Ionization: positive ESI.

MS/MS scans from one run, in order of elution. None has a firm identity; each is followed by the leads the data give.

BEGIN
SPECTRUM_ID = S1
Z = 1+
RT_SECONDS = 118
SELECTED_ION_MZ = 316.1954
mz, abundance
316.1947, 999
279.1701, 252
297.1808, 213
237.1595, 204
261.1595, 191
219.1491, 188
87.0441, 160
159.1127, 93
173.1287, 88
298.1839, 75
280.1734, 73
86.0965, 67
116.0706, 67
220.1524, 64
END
Fragments with one fitting formula: 173.1287 C8H17N2O2+, 159.1127 C7H15N2O2+, 116.0706 C5H10NO2+, 87.0441 C4H7O2+, 86.0965 C5H12N+. Commonly read as 86.0965 (leucine or isoleucine immonium), though other structures fit.

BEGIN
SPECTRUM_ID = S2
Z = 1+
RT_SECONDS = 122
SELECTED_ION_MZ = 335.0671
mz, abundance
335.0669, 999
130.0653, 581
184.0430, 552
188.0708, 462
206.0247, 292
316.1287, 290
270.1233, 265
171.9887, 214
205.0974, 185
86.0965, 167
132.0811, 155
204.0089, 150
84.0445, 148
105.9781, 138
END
Tentatively Acetaminophen mercapturate, CC(=O)Nc1ccc(O)c(SCC(NC(C)=O)C(=O)O)c1 (C13H16N2O5S, [M+Na]+).
Possible structures for C13H16N2O5S [M+Na]+ (probability): Acetaminophen mercapturate, CC(=O)Nc1ccc(O)c(SCC(NC(C)=O)C(=O)O)c1 (68%) | other (32%)
Assigned peaks: m/z 335.0669 C13H16N2NaO5S+ (precursor) | m/z 206.0247 C8H9NNaO2S+ (C5H7NO3 lost) | m/z 205.0974 C11H13N2O2+ (C2H3NaO3S lost) | m/z 204.0089 C8H7NNaO2S+ (C5H9NO3 lost) | m/z 188.0708 C11H10NO2+ (C2H6NNaO3S lost) | m/z 184.0430 C8H10NO2S+ (C5H6NNaO3 lost) | m/z 132.0811 C9H10N+ | m/z 130.0653 C9H8N+ | m/z 105.9781 CNO5+ | m/z 86.0965 C5H12N+ | m/z 84.0445 C4H6NO+

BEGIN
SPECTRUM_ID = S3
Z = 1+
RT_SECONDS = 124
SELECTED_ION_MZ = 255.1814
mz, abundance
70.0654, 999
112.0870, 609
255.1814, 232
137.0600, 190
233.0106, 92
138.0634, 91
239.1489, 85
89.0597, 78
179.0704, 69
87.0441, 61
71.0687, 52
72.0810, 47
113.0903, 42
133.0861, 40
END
Tentative composition C12H23N4O2+.
Assigned peaks: m/z 255.1814 C12H23N4O2+ (precursor) | m/z 137.0600 C8H9O2+ (C4H14N4 lost) | m/z 112.0870 C5H10N3+ (C7H13NO2 lost) | m/z 87.0441 C4H7O2+ (C8H16N4 lost) | m/z 72.0810 C4H10N+ (C8H13N3O2 lost) | m/z 70.0654 C4H8N+ (C8H15N3O2 lost)

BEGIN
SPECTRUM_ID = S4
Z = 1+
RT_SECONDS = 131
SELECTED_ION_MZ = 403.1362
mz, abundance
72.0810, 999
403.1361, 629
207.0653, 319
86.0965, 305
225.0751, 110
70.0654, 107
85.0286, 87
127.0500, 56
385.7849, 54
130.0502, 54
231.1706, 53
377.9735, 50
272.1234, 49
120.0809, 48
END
Fragments with one fitting formula: 130.0502 C5H8NO3+, 127.0500 C5H7N2O2+, 86.0965 C5H12N+, 85.0286 C4H5O2+, 72.0810 C4H10N+, 70.0654 C4H8N+. Commonly read as 86.0965 (leucine or isoleucine immonium), though other structures fit. Ranked ion formulas (unconfirmed): C17H19N6O6+ 0.49.

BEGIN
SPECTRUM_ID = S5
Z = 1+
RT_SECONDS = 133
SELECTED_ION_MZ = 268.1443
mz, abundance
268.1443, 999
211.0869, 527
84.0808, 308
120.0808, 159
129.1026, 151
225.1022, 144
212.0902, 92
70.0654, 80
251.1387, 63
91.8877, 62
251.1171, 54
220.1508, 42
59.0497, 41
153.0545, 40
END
C16H18N3O+; most likely C16H17N3O as [M+H]+. No structure assigned.
Possible structures for C16H17N3O [M+H]+ (probability): Oc1cnc2c(c1)Cc1ccccc1C1CNCCN21 (in silico) (5%) | Oc1ccc2c(c1)Cc1cccnc1N1CCNCC21 (in silico) (5%) | Oc1ccc2c(c1)C1CNCCN1c1ncccc1C2 (in silico) (4%) | other (86%)
Assigned peaks: m/z 268.1443 C16H18N3O+ (precursor) | m/z 251.1171 C16H15N2O+ (NH3 lost) | m/z 225.1022 C14H13N2O+ (C2H5N lost) | m/z 211.0869 C13H11N2O+ (C3H7N lost) | m/z 129.1026 C6H13N2O+ (C10H5N lost) | m/z 120.0808 C8H10N+ (C8H8N2O lost) | m/z 84.0808 C5H10N+ (C11H8N2O lost) | m/z 70.0654 C4H8N+ (C12H10N2O lost) | m/z 59.0497 C3H7O+

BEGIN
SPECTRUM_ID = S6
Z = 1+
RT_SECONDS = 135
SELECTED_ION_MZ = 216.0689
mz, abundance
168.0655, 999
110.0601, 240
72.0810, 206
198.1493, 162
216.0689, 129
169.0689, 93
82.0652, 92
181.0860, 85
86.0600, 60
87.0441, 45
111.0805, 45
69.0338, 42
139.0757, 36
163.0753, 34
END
C9H14NO3S+; most likely C9H13NO3S as [M+H]+. No structure assigned.
Assigned peaks: m/z 216.0689 C9H14NO3S+ (precursor) | m/z 168.0655 C8H10NO3+ (CH4S lost) | m/z 111.0805 C7H11O+ (C2H3NO2S lost) | m/z 110.0601 C6H8NO+ (C3H6O2S lost) | m/z 87.0441 C4H7O2+ (C5H7NOS lost) | m/z 86.0600 C4H8NO+ (C5H6O2S lost) | m/z 82.0652 C5H8N+ (C4H6O3S lost) | m/z 72.0810 C4H10N+ (C5H4O3S lost) | m/z 69.0338 C4H5O+ (C5H9NO2S lost)

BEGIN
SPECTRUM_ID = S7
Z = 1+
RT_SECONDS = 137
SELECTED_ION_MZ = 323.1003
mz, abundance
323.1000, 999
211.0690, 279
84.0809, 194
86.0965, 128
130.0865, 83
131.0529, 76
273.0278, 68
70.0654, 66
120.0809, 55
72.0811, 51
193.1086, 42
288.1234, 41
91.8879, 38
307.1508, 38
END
Ion formula C16H16N2NaO4+; adduct and structure open. This ion alone may not settle the call.

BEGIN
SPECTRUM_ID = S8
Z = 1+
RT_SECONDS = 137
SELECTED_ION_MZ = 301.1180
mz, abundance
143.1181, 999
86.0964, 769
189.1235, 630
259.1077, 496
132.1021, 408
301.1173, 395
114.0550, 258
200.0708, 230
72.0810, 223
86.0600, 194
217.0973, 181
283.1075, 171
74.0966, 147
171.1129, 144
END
C16H17N2O4+; most likely C16H16N2O4 as [M+H]+. No structure assigned.

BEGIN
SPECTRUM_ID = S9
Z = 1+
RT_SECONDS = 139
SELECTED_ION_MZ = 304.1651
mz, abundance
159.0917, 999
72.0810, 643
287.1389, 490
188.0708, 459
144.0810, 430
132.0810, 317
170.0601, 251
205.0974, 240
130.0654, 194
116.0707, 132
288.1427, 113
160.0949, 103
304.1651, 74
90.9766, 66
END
[M+H]+ of C16H21N3O3; probably Val-trp, CC(C)C(N)C(=O)NC(Cc1c[nH]c2ccccc12)C(=O)O or a near isomer. Class: Carboxylic acids and derivatives.
Possible structures for C16H21N3O3 [M+H]+ (probability): Val-trp, CC(C)C(N)C(=O)NC(Cc1c[nH]c2ccccc12)C(=O)O (73%) | tryptophylvaline, CC(C)C(NC(=O)C(N)Cc1c[nH]c2ccccc12)C(=O)O (4%) | 2-(2-aminopentanoylamino)-3-(1H-indol-3-yl)propanoic acid, CCCC(N)C(=O)NC(Cc1c[nH]c2ccccc12)C(=O)O (3%) | other (20%)
Assigned peaks: m/z 304.1651 C16H22N3O3+ (precursor) | m/z 287.1389 C16H19N2O3+ (NH3 lost) | m/z 205.0974 C11H13N2O2+ (C5H9NO lost) | m/z 188.0708 C11H10NO2+ (C5H12N2O lost) | m/z 170.0601 C11H8NO+ (C5H14N2O2 lost) | m/z 159.0917 C10H11N2+ (C6H11NO3 lost) | m/z 144.0810 C10H10N+ (C6H12N2O3 lost) | m/z 132.0810 C9H10N+ (C7H12N2O3 lost) | m/z 130.0654 C9H8N+ (C7H14N2O3 lost) | m/z 116.0707 C5H10NO2+ (C11H12N2O lost) | m/z 72.0810 C4H10N+

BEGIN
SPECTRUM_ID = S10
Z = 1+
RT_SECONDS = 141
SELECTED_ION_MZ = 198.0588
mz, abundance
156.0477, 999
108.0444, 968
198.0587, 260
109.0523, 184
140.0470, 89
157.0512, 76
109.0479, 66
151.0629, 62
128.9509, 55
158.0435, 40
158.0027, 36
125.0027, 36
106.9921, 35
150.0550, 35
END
Tentative composition C9H12NO2S+.
Assigned peaks: m/z 198.0587 C9H12NO2S+ (precursor) | m/z 156.0477 C7H10NOS+ (C2H2O lost) | m/z 109.0523 C6H7NO+• | m/z 108.0444 C6H6NO+ (C3H6OS lost)

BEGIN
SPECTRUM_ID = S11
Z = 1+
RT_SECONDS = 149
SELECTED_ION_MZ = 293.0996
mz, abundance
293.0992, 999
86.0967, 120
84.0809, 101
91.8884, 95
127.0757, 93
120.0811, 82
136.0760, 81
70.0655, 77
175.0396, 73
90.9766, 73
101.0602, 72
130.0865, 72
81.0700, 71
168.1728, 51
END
Fragments with one fitting formula: 136.0760 C8H10NO+, 130.0865 C6H12NO2+, 127.0757 C7H11O2+, 120.0811 C8H10N+, 101.0602 C5H9O2+, 86.0967 C5H12N+, 84.0809 C5H10N+, 81.0700 C6H9+, 70.0655 C4H8N+. Commonly read as 136.0760 (tyrosine immonium), 120.0811 (phenylalanine immonium), 86.0967 (leucine or isoleucine immonium), though other structures fit.

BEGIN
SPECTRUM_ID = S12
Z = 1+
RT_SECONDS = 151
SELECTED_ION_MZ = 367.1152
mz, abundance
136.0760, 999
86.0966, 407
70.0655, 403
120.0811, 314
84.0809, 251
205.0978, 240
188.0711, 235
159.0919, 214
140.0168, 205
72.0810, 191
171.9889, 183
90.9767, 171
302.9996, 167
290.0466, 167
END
Fragments with one fitting formula: 159.0919 C10H11N2+, 136.0760 C8H10NO+, 120.0811 C8H10N+, 86.0966 C5H12N+, 84.0809 C5H10N+, 72.0810 C4H10N+, 70.0655 C4H8N+. Commonly read as 159.0919 (tryptophan immonium), 136.0760 (tyrosine immonium), 120.0811 (phenylalanine immonium), though other structures fit.

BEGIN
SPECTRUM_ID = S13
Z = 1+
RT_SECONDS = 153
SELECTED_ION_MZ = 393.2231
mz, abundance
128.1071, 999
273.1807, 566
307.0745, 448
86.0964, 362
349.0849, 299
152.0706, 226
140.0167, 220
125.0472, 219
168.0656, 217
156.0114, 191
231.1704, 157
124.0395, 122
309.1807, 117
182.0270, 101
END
C17H33N2O8+; most likely C17H32N2O8 as [M+H]+. No structure assigned. Class: Carboxylic acids and derivatives. This scan alone may not settle the call.
Assigned peaks: m/z 309.1807 C16H25N2O4+ (CH8O4 lost) | m/z 273.1807 C13H25N2O4+ (C4H8O4 lost) | m/z 231.1704 C11H23N2O3+ (C6H10O5 lost) | m/z 168.0656 C8H10NO3+ | m/z 152.0706 C8H10NO2+ | m/z 128.1071 C7H14NO+ | m/z 125.0472 C6H7NO2+• | m/z 124.0395 C6H6NO2+ | m/z 86.0964 C5H12N+

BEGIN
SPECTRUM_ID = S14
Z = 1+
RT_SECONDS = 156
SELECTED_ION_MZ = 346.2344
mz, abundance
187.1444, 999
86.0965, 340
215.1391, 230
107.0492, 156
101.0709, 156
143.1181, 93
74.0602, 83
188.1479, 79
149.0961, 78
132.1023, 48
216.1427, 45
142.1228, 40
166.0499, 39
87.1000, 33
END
Tentatively Thr-Leu-Ile, CCC(C)C(NC(=O)C(CC(C)C)NC(=O)C(N)C(C)O)C(=O)O or a related isomer (C16H31N3O5, [M+H]+). Class: Polypeptides.
Assigned peaks: m/z 215.1391 C10H19N2O3+ (C6H13NO2 lost) | m/z 187.1444 C9H19N2O2+ (C7H13NO3 lost) | m/z 149.0961 C10H13O+ (C6H19N3O4 lost) | m/z 143.1181 C7H15N2O+ | m/z 132.1023 C6H14NO2+ | m/z 107.0492 C7H7O+ | m/z 101.0709 C4H9N2O+ | m/z 86.0965 C5H12N+ | m/z 74.0602 C3H8NO+

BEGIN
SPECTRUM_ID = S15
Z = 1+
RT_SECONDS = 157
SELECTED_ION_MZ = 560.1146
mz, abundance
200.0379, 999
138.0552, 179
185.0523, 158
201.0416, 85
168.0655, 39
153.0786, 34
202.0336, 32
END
Tentative composition C22H24F2N3O10S+.
Assigned peaks: m/z 185.0523 C8H7F2N2O+

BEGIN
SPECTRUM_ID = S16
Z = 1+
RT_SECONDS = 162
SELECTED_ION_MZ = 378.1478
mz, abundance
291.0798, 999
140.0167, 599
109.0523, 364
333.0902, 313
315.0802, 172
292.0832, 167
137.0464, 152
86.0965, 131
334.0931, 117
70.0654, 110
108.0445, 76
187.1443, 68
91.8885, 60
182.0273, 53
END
Mass differences fit C2H7N to 333.0902. Ranked ion formulas (unconfirmed): C18H24N3O4S+ 0.53. Top candidate: [M+H]+ of C18H23N3O4S. If C18H24N3O4S+: fragments: 333.0902 C16H17N2O4S+, 315.0802 C16H15N2O3S+, 291.0798 C14H15N2O3S+, 187.1443 C9H19N2O2+, 182.0273 C8H8NO2S+, 140.0167 C6H6NOS+, 108.0445 C6H6NO+, 86.0965 C5H12N+, 70.0654 C4H8N+.

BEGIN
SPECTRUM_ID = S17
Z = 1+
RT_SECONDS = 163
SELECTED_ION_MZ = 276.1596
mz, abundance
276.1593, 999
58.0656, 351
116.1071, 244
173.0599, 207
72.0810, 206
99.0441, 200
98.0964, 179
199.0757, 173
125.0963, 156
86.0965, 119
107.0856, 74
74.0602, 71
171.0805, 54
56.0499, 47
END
Tentatively 4-Hydroxypropranolol, CC(C)NCC(O)COc1ccc(O)c2ccccc12 (C16H21NO3, [M+H]+). Class: Naphthalenes.
Possible structures for C16H21NO3 [M+H]+ (probability): 4-Hydroxypropranolol, CC(C)NCC(O)COc1ccc(O)c2ccccc12 (68%) | other (32%)
Assigned peaks: m/z 276.1593 C16H22NO3+ (precursor) | m/z 199.0757 C13H11O2+ (C3H11NO lost) | m/z 173.0599 C11H9O2+ (C5H13NO lost) | m/z 171.0805 C12H11O+ (C4H11NO2 lost) | m/z 125.0963 C8H13O+ (C8H9NO2 lost) | m/z 116.1071 C6H14NO+ (C10H8O2 lost) | m/z 107.0856 C8H11+ (C8H11NO3 lost) | m/z 99.0441 C5H7O2+ (C11H15NO lost) | m/z 98.0964 C6H12N+ (C10H10O3 lost) | m/z 86.0965 C5H12N+ (C11H10O3 lost) | m/z 74.0602 C3H8NO+ | m/z 72.0810 C4H10N+ | m/z 58.0656 C3H8N+ | m/z 56.0499 C3H6N+

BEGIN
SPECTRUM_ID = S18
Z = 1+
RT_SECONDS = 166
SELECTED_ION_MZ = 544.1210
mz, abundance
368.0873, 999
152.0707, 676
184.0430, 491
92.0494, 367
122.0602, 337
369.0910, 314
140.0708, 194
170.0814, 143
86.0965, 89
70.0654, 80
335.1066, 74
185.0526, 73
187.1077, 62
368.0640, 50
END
Fragments with one fitting formula: 170.0814 C8H12NO3+, 152.0707 C8H10NO2+, 140.0708 C7H10NO2+, 122.0602 C7H8NO+, 92.0494 C6H6N+, 86.0965 C5H12N+, 70.0654 C4H8N+.

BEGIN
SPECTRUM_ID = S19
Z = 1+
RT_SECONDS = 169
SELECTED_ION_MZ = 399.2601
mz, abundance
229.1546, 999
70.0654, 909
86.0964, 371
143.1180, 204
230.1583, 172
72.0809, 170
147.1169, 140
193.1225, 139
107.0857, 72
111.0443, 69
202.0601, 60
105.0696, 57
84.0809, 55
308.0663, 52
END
Tentatively CCC(C)C(NC(=O)C1CCCN1C(=O)C(NC(=O)C(C)N)C(C)C)C(=O)O or a related isomer (C19H34N4O5, [M+H]+).
Possible structures for C19H34N4O5 [M+H]+ (probability): CCC(C)C(NC(=O)C1CCCN1C(=O)C(NC(=O)C(C)N)C(C)C)C(=O)O (36%) | CC(C)CC(NC(=O)C1CCCN1C(=O)C(NC(=O)C(C)N)C(C)C)C(=O)O (in silico) (3%) | other (61%)
Assigned peaks: m/z 229.1546 C11H21N2O3+ (C8H14N2O2 lost) | m/z 193.1225 C12H17O2+ | m/z 147.1169 C11H15+ | m/z 143.1180 C7H15N2O+ | m/z 111.0443 C6H7O2+ | m/z 107.0857 C8H11+ | m/z 105.0696 C8H9+ | m/z 86.0964 C5H12N+ | m/z 84.0809 C5H10N+ | m/z 72.0809 C4H10N+ | m/z 70.0654 C4H8N+

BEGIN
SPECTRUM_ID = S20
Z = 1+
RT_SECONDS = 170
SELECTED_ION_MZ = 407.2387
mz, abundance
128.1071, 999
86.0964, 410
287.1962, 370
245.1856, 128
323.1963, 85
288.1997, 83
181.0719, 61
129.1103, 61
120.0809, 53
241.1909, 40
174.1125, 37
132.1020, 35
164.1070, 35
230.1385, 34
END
Mass differences fit C6H10O5 to 245.1856. Ranked ion formulas (unconfirmed): C18H35N2O8+ 0.57. If C18H35N2O8+: main product ions: 323.1963 C17H27N2O4+, 287.1962 C14H27N2O4+, 245.1856 C12H25N2O3+, 128.1071 C7H14NO+, 120.0809 C8H10N+, 86.0964 C5H12N+.

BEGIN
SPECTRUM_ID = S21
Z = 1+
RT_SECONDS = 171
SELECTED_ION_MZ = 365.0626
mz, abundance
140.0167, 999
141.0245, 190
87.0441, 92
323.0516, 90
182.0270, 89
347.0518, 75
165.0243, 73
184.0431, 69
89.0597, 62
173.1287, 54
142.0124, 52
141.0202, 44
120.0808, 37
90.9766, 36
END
C16H17N2O4S2+; most likely C16H16N2O4S2 as [M+H]+. No structure assigned. Class: Benzene and substituted derivatives.
Possible structures for C16H16N2O4S2 [M+H]+ (probability): CC(=O)Nc1ccc(O)c(SSc2cc(NC(C)=O)ccc2O)c1 (30%) | CC(=O)Nc1ccc(SSc2ccc(NC(C)=O)c(O)c2)cc1O (in silico) (7%) | other (63%)
Assigned peaks: m/z 347.0518 C16H15N2O3S2+ (H2O lost) | m/z 323.0516 C14H15N2O3S2+ (C2H2O lost) | m/z 184.0431 C8H10NO2S+ (C8H7NO2S lost) | m/z 182.0270 C8H8NO2S+ (C8H9NO2S lost) | m/z 141.0245 C6H7NOS+• | m/z 140.0167 C6H6NOS+ | m/z 87.0441 C4H7O2+

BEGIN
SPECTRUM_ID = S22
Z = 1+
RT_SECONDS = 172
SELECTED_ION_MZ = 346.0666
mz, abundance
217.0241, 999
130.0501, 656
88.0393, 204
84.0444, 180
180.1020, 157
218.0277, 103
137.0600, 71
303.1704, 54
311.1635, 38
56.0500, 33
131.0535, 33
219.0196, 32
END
Mass differences fit C5H7NO3 to 217.0241. Ranked ion formulas (unconfirmed): C15H12N3O7+ 0.51; C11H18NNaO8P+ 0.10. Top candidate: [M+H]+ of C15H11N3O7. If C15H12N3O7+: main product ions: 88.0393 C3H6NO2+, 84.0444 C4H6NO+.

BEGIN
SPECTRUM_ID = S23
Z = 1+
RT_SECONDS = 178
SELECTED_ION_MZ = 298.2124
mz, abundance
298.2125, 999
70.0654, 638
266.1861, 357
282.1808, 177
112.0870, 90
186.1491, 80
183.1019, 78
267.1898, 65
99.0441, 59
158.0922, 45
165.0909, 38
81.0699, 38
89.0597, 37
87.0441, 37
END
Mass differences fit CH4O to 266.1861. Ranked ion formulas (unconfirmed): C15H28N3O3+ 0.58. If C15H28N3O3+: fragment formulas: 282.1808 C14H24N3O3+, 266.1861 C14H24N3O2+, 186.1491 C10H20NO2+, 183.1019 C10H15O3+, 165.0909 C10H13O2+, 158.0922 C6H12N3O2+, 112.0870 C5H10N3+, 99.0441 C5H7O2+, 87.0441 C4H7O2+, 81.0699 C6H9+, 70.0654 C4H8N+.

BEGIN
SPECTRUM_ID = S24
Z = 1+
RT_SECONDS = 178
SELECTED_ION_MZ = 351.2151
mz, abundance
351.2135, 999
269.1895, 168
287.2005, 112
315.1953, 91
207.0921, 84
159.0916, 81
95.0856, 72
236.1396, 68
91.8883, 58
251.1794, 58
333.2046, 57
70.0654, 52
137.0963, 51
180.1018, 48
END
Mass differences fit H2O to 333.2046, 2 H2O to 315.1953. Fragments with one fitting formula: 159.0916 C10H11N2+, 137.0963 C9H13O+, 95.0856 C7H11+, 70.0654 C4H8N+. Commonly read as 159.0916 (tryptophan immonium), 70.0654 (proline immonium), though other structures fit.

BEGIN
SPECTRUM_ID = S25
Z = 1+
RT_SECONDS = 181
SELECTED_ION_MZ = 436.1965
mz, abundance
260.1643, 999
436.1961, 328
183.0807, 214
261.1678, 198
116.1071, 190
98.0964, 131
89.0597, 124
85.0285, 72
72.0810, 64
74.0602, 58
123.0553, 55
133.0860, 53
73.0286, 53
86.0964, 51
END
[M+H]+ of C22H29NO8; probably Propranolol glucuronide, CC(C)NCC(COc1cccc2ccccc12)OC1OC(C(=O)O)C(O)C(O)C1O or a near isomer.
Possible structures for C22H29NO8 [M+H]+ (probability): Propranolol glucuronide, CC(C)NCC(COc1cccc2ccccc12)OC1OC(C(=O)O)C(O)C(O)C1O (71%) | CC(C)N(CC(O)COc1cccc2ccccc12)C1OC(C(=O)O)C(O)C(O)C1O (in silico) (3%) | other (26%)
Assigned peaks: m/z 436.1961 C22H30NO8+ (precursor) | m/z 260.1643 C16H22NO2+ (C6H8O6 lost) | m/z 183.0807 C13H11O+ | m/z 133.0860 C6H13O3+ | m/z 116.1071 C6H14NO+ | m/z 98.0964 C6H12N+ | m/z 89.0597 C4H9O2+ | m/z 86.0964 C5H12N+ | m/z 85.0285 C4H5O2+ | m/z 74.0602 C3H8NO+ | m/z 73.0286 C3H5O2+ | m/z 72.0810 C4H10N+

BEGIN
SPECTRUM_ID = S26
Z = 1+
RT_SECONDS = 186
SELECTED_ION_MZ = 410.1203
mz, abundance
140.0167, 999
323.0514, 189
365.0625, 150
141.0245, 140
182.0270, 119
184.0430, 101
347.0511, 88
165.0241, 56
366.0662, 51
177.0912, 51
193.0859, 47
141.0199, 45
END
Tentative composition C18H24N3O4S2+.
Assigned peaks: m/z 365.0625 C16H17N2O4S2+ (C2H7N lost) | m/z 347.0511 C16H15N2O3S2+ (C2H9NO lost) | m/z 323.0514 C14H15N2O3S2+ (C4H9NO lost) | m/z 193.0859 C11H13O3+ | m/z 184.0430 C8H10NO2S+ | m/z 182.0270 C8H8NO2S+ | m/z 177.0912 C11H13O2+ | m/z 141.0245 C6H7NOS+• | m/z 140.0167 C6H6NOS+

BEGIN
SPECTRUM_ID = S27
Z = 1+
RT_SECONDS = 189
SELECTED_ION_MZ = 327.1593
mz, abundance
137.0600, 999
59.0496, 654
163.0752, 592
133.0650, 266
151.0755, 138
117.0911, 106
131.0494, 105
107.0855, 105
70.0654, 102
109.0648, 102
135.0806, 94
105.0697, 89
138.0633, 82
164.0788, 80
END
Fragments with one fitting formula: 151.0755 C9H11O2+, 137.0600 C8H9O2+, 135.0806 C9H11O+, 117.0911 C6H13O2+, 109.0648 C7H9O+, 107.0855 C8H11+, 105.0697 C8H9+, 70.0654 C4H8N+, 59.0496 C3H7O+.

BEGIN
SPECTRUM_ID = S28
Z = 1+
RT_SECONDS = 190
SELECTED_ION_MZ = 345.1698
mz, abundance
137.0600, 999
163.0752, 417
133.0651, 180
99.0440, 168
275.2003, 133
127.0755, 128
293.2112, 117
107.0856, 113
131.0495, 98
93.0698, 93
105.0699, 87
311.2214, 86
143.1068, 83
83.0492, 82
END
C20H25O5+; most likely C20H24O5 as [M+H]+. No structure assigned.
Assigned peaks: m/z 163.0752 C10H11O2+ (C10H14O3 lost) | m/z 143.1068 C8H15O2+ | m/z 137.0600 C8H9O2+ | m/z 133.0651 C9H9O+ | m/z 131.0495 C9H7O+ | m/z 127.0755 C7H11O2+ | m/z 107.0856 C8H11+ | m/z 105.0699 C8H9+ | m/z 99.0440 C5H7O2+ | m/z 93.0698 C7H9+ | m/z 83.0492 C5H7O+

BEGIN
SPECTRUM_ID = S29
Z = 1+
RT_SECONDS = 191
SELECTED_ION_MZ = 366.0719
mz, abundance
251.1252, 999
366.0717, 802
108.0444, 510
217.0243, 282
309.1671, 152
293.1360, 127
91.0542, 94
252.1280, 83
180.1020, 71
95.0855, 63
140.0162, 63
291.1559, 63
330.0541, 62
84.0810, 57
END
Fragments with one fitting formula: 108.0444 C6H6NO+, 95.0855 C7H11+, 91.0542 C7H7+, 84.0810 C5H10N+.
